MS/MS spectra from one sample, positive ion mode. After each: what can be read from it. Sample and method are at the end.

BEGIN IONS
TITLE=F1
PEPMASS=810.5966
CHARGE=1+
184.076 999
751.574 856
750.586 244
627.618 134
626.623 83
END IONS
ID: Ion formula probably C46H85NO8P+. A better scan would help confirm this. Eluted at 20.6 min.

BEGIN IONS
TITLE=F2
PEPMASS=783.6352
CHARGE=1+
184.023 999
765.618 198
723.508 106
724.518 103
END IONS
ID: The ion is C45H88N2O6P+. A better scan would help confirm this. Eluted at 20.5 min.

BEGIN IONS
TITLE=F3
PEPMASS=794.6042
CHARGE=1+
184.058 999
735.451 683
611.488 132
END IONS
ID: The ion is C46H85NO7P+. A better scan would help confirm this. Eluted at 19.8 min.

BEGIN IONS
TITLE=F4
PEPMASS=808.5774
625.516 999
749.508 628 C41H75NaO8P+ loss of C3H9N
146.982 548 C2H5NaO4P+
808.582 389 C44H84NNaO8P+ precursor
603.534 311
184.073 184
626.520 43
END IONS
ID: The ion is C44H84NNaO8P+. Likely class: Glycerophospholipids. Confidence 0.95. Eluted at 20.8 min.

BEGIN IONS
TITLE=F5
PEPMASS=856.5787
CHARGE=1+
673.516 999
146.982 409 C2H5NaO4P+
651.534 201
674.521 138
797.509 116 C45H75NaO8P+ loss of C3H9N
513.238 48 C27H39NaO6P+
END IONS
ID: A weak lead: PC 40:6, C48H84NO8P, [M+Na]+. Confidence 0.61. Eluted at 20.0 min.

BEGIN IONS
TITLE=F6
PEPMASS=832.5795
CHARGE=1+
649.516 999
146.982 400 C2H5NaO4P+
627.534 154
773.508 142 C43H75NaO8P+ loss of C3H9N
341.305 78 C21H41O3+
489.237 48 C25H39NaO6P+
END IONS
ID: A weak lead: PC 38:4, C46H84NO8P, [M+Na]+. Confidence 0.50. Eluted at 20.6 min.

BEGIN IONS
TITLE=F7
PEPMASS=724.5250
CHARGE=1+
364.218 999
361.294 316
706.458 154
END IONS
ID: Ion formula probably C41H75NO7P+. Likely class: Glycerophospholipids. Confidence 0.53. Eluted at 20.1 min.

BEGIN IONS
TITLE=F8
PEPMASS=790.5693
731.499 999 C41H73NaO7P+ loss of C3H9N
607.506 371
732.501 294
790.571 181 C44H82NNaO7P+ precursor
146.982 162 C2H5NaO4P+
585.524 156 C39H69O3+
608.510 100
586.528 44
END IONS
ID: Likely formula C44H82NO7P ([M+Na]+, ion C44H82NNaO7P+). Likely class: Glycerophospholipids. Confidence 0.77. Eluted at 19.7 min.

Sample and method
Source: Homo sapiens
Extract: modified Folch chloroform/methanol
Material: plasma
Method: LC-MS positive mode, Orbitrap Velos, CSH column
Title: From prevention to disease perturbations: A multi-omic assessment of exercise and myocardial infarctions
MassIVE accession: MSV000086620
